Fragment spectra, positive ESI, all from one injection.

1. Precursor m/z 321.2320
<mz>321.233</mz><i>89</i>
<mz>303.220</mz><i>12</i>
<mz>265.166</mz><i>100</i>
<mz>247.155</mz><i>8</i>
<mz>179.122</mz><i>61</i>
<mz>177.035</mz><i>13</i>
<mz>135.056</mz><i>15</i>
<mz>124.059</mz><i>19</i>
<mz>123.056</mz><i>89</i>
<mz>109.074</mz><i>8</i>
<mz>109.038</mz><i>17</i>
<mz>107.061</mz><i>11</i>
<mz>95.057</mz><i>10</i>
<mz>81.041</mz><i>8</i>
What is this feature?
Neutral losses: H2O to 303.220. By mass alone: 107.061 C6H7N2+. RT = 5.9 min

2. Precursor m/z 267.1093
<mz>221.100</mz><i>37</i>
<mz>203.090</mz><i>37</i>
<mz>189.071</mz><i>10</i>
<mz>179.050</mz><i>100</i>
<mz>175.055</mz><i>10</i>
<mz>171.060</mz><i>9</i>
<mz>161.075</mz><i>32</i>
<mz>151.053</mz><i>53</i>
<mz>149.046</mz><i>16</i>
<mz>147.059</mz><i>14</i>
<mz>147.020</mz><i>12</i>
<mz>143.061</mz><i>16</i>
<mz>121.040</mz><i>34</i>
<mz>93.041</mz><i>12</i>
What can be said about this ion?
Ion C11H15N4O4+, likely [M+H]+ of C11H14N4O4; structure open. Some main peaks are unassigned, so the spectrum may be mixed. RT = 2.9 min

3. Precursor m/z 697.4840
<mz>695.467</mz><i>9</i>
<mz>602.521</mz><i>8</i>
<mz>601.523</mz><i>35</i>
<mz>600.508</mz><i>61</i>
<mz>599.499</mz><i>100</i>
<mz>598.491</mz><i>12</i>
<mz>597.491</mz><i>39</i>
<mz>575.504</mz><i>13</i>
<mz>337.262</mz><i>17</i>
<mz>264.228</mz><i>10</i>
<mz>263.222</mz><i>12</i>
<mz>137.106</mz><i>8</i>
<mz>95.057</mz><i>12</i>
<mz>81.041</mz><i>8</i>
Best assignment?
Ion formula C39H70O8P+; adduct and structure open. RT = 6.4 min

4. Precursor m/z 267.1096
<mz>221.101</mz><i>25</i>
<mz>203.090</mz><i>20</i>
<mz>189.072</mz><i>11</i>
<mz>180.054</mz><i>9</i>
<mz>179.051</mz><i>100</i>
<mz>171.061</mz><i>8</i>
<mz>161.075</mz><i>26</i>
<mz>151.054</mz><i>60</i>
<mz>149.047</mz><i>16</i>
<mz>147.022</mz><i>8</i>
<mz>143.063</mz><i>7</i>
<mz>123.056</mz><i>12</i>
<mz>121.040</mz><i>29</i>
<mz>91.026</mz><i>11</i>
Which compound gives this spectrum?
Ion C11H15N4O4+, likely [M+H]+ of C11H14N4O4; structure open. Some main peaks are unassigned, so the spectrum may be mixed. RT = 3.0 min

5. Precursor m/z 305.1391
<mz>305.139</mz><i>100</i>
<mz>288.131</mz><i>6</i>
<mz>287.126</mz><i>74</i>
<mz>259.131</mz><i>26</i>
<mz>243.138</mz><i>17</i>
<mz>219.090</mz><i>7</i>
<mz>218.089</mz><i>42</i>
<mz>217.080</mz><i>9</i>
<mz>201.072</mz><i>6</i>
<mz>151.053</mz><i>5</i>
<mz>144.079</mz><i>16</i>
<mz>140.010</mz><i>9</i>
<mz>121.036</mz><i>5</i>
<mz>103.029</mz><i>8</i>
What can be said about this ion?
Ion formula probably C17H21O5+. RT = 2.7 min

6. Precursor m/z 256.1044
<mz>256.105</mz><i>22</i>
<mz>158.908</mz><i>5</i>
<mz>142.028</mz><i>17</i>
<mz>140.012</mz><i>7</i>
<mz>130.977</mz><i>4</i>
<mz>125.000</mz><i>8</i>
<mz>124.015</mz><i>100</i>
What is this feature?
Unassigned. RT = 2.3 min

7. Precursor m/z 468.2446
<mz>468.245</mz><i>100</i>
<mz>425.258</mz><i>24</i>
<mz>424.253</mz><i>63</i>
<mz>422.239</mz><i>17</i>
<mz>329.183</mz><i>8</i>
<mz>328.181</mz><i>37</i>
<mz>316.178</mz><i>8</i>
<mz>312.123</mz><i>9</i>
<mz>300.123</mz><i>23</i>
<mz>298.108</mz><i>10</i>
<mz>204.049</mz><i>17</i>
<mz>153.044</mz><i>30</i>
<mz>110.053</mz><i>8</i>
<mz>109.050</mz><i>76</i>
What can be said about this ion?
Neutral losses: CO2 to 424.253, CH2O2 to 422.239. RT = 4.1 min

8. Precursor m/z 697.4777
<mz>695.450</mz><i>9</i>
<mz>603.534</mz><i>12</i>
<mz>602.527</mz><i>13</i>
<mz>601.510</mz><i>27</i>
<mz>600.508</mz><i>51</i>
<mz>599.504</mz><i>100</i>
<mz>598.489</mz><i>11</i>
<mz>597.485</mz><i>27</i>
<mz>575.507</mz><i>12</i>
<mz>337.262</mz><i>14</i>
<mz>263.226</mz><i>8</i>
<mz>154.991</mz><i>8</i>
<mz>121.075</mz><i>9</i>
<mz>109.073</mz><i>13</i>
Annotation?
Ion C39H70O8P+, likely [M+H]+ of C39H69O8P; structure open. RT = 6.4 min.
Peaks:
- m/z 575.507 C37H67O4+
- m/z 597.485 C39H65O4+ loss of H5O4P
- m/z 599.504 C39H67O4+ loss of H3PO4
- m/z 602.527 C39H70O4+•

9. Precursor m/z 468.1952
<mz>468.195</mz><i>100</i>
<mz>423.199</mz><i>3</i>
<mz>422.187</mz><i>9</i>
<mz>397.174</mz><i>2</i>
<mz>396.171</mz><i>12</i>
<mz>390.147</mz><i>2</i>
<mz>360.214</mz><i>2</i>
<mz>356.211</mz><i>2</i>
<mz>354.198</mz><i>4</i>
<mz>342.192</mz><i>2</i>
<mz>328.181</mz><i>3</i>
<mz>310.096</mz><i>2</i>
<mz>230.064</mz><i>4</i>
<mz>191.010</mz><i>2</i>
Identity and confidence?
Neutral losses: C6H6 to 390.147. RT = 4.6 min

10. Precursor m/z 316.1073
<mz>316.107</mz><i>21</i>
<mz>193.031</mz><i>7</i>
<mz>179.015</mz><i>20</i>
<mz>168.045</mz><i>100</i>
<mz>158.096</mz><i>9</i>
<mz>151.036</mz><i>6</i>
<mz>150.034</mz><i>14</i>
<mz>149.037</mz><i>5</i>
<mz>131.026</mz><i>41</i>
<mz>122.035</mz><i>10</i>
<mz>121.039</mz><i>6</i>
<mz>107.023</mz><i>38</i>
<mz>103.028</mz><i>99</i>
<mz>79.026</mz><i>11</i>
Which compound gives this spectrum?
By mass alone: 158.096 C11H12N+, 122.035 C5H4N3O+. RT = 2.9 min

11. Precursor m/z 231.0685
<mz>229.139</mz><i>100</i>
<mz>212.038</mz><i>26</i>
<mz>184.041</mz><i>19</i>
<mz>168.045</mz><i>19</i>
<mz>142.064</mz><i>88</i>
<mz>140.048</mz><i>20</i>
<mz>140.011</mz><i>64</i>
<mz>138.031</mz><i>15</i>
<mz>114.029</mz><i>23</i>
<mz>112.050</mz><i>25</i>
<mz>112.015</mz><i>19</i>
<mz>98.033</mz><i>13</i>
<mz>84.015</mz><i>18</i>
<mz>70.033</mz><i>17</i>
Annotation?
Not annotated. RT = 0.4 min

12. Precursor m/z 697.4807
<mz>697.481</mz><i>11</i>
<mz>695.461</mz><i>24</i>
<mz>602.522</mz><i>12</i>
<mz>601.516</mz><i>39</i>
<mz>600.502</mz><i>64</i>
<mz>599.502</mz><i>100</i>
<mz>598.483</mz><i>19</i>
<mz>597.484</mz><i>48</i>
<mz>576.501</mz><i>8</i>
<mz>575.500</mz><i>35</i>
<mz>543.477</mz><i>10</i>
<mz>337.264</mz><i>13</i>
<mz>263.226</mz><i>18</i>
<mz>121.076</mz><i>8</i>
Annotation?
Ion C39H70O8P+, likely [M+H]+ of C39H69O8P; structure open. RT = 7.0 min

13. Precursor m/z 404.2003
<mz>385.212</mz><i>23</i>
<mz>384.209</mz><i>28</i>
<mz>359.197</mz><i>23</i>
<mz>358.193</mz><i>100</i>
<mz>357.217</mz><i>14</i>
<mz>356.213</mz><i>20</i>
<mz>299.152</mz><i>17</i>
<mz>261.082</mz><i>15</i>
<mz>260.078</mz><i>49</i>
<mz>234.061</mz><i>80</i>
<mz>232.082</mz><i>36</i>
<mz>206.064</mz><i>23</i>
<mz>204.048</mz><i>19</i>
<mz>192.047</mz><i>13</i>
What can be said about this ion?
Neutral losses: CH2O2 to 358.193. RT = 4.5 min

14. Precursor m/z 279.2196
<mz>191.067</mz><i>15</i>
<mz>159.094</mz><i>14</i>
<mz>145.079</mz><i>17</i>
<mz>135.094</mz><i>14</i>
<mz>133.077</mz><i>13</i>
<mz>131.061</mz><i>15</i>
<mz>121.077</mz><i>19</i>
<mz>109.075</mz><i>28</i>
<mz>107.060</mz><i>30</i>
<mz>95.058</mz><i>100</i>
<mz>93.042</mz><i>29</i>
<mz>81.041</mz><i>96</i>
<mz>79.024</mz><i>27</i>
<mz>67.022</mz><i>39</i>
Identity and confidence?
By mass alone: 107.060 C6H7N2+. RT = 5.0 min

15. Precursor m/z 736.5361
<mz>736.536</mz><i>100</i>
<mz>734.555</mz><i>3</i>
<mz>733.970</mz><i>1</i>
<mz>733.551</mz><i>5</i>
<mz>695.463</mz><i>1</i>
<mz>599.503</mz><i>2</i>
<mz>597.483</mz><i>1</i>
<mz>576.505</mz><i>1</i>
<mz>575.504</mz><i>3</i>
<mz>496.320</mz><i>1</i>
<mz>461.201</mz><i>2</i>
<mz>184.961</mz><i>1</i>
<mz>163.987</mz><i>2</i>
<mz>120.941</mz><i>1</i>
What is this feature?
Ion formula probably C40H75NNaO9+. This ion alone may not settle the call. RT = 6.9 min

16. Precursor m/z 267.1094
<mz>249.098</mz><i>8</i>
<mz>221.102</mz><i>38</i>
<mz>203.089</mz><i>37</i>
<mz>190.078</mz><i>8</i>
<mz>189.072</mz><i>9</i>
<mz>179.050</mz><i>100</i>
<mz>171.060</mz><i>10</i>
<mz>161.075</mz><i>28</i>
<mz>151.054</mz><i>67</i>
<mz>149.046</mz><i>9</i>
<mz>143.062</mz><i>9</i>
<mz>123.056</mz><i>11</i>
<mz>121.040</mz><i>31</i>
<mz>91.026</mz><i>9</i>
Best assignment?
Ion C11H15N4O4+, likely [M+H]+ of C11H14N4O4; structure open. Some main peaks are unassigned, so the spectrum may be mixed. RT = 2.9 min

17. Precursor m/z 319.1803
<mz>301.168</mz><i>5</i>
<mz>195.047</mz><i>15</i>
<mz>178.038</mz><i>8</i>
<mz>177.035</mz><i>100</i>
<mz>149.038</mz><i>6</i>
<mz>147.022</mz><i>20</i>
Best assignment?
Formula candidates: C13H27N4O3S+ (43% of fragment height). RT = 5.3 min

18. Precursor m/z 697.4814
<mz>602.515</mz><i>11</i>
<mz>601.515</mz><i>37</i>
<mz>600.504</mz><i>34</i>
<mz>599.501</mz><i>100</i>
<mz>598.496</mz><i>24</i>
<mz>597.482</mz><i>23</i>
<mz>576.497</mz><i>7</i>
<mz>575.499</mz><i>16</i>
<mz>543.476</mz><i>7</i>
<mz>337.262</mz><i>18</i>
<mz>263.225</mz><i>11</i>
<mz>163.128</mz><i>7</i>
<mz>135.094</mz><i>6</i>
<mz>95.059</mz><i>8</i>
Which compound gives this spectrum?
Ion C39H70O8P+, likely [M+H]+ of C39H69O8P; structure open. RT = 6.4 min

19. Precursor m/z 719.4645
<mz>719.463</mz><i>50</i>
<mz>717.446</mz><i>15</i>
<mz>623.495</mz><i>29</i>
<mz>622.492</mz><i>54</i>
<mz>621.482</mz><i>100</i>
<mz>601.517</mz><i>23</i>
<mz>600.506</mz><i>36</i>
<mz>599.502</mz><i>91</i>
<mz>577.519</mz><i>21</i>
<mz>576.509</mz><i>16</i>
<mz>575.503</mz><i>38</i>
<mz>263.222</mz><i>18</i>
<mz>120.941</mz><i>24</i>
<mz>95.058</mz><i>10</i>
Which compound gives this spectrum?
Ion formula probably C39H69NaO8P+. RT = 6.8 min.
Peaks:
- m/z 263.222 C14H31O4+
- m/z 577.519 C37H69O4+
- m/z 599.502 C37H68NaO4+
- m/z 621.482 C39H66NaO4+ loss of H3PO4
- m/z 622.492 C39H67NaO4+•
- m/z 719.463 precursor

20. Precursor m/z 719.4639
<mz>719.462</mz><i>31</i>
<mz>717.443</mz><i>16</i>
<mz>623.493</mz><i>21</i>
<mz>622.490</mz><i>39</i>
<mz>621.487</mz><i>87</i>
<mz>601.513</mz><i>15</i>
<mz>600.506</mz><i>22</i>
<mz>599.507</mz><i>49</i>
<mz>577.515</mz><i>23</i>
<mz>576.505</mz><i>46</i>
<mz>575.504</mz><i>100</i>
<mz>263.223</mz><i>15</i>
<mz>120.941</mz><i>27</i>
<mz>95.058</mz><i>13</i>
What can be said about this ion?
Ion C39H69NaO8P+, likely [M+Na]+ of C39H69O8P; structure open. A better scan would help confirm this. RT = 7.0 min.
Peaks:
- m/z 263.223 C14H31O4+
- m/z 621.487 C39H66NaO4+ loss of H3PO4
- m/z 719.462 precursor

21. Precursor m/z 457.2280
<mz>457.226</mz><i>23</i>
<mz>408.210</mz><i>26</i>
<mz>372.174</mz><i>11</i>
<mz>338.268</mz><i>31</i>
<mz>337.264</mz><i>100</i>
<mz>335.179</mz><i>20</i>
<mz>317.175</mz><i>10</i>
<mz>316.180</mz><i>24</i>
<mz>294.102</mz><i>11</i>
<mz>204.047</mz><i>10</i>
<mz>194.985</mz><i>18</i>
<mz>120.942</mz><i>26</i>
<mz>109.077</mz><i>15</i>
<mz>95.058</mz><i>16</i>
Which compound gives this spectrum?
By mass alone: 109.077 C6H9N2+. RT = 5.0 min

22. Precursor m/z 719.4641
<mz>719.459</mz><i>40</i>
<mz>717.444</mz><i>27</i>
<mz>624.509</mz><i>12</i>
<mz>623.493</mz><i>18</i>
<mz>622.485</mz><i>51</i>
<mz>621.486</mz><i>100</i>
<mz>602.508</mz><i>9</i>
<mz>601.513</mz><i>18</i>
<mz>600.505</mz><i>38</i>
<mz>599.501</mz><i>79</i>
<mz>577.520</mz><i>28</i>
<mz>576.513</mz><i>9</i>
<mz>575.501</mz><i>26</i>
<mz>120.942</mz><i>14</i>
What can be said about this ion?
Ion formula probably C39H69NaO8P+. RT = 6.5 min.
Peaks:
- m/z 577.520 C37H69O4+
- m/z 599.501 C37H68NaO4+
- m/z 621.486 C39H66NaO4+ loss of H3PO4
- m/z 624.509 C39H69NaO4+•
- m/z 719.459 precursor

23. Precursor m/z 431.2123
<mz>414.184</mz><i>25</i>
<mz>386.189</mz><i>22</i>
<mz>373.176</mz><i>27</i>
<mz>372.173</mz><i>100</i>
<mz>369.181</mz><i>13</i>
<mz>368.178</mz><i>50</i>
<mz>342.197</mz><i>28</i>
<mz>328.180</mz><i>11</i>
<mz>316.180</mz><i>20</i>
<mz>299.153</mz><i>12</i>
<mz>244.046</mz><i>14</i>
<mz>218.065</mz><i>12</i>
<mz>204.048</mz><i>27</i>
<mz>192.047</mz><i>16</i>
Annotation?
Ion formula probably C22H31N4O3S+. RT = 4.4 min.
Peaks:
- m/z 192.047 C10H10NOS+
- m/z 204.048 C11H10NOS+
- m/z 299.153 C13H23N4O2S+
- m/z 316.180 C21H22N3+
- m/z 328.180 C22H22N3+
- m/z 368.178 C21H26N3OS+ loss of CH5NO2
- m/z 372.173 C20H26N3O2S+ loss of C2H5NO
- m/z 386.189 C21H28N3O2S+ loss of CH3NO
- m/z 414.184 C22H28N3O3S+ loss of NH3

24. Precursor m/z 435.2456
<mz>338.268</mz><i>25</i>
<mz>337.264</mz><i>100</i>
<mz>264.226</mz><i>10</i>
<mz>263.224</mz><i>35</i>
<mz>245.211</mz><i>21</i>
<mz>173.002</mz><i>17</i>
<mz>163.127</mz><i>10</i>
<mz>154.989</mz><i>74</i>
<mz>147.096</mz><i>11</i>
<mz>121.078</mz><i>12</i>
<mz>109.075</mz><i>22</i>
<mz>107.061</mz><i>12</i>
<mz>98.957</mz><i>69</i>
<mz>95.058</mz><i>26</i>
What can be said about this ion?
By mass alone: 107.061 C6H7N2+. RT = 5.1 min

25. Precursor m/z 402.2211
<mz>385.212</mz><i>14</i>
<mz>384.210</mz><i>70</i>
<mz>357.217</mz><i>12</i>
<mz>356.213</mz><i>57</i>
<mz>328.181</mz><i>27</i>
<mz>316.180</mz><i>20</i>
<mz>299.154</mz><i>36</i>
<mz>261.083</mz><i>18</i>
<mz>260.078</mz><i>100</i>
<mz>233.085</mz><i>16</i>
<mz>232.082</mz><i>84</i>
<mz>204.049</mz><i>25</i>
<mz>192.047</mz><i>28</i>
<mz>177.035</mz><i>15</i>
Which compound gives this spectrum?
Neutral losses: H2O to 384.210, CH2O2 to 356.213. RT = 4.7 min

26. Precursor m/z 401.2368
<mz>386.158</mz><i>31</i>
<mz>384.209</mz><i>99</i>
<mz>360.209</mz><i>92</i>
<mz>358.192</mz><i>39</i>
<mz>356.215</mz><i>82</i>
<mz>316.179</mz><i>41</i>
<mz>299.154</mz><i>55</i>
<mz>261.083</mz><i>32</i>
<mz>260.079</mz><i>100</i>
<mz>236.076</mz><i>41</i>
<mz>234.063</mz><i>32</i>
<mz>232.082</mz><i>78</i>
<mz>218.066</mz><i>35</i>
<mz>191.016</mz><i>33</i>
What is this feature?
Neutral losses: NH3 to 384.209, CH3NO to 356.215. RT = 4.6 min

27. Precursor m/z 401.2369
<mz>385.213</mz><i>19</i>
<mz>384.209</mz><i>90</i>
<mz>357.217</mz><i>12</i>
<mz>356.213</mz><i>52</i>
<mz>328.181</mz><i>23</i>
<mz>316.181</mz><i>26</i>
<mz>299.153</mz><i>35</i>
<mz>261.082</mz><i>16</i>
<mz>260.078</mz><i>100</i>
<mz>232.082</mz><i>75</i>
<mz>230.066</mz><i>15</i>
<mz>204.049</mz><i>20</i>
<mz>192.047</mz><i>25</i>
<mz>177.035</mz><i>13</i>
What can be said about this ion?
Neutral losses: NH3 to 384.209, CH3NO to 356.213. RT = 4.5 min

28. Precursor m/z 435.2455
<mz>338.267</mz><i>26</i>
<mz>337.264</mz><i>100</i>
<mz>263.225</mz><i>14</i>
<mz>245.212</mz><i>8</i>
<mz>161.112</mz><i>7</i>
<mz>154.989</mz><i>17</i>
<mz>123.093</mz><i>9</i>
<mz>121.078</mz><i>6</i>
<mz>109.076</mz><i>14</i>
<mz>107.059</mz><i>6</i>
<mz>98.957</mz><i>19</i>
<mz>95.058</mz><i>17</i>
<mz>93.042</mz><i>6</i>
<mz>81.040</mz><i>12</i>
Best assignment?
By mass alone: 123.093 C7H11N2+, 109.076 C6H9N2+, 107.059 C6H7N2+. RT = 5.0 min

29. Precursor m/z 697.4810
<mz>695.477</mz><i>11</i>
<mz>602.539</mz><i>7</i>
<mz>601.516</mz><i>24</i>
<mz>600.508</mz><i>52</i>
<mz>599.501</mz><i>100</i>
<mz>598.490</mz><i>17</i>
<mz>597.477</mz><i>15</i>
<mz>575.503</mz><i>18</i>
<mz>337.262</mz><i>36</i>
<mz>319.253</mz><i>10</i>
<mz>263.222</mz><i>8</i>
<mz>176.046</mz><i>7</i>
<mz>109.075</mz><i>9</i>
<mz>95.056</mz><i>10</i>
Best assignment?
Ion C39H70O8P+, likely [M+H]+ of C39H69O8P; structure open. RT = 6.4 min

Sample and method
Source: Hericium coralloid
Mass spectrometer: impact HD
This injection: setting: wild collected, mushroom festival, rural; extract: methanol; material: mushroom fruiting body tissue
Data set: Mount Pisgah Mushrooms 2019 Samples
Tags: Mushrooms, Mount Pisgah
Repository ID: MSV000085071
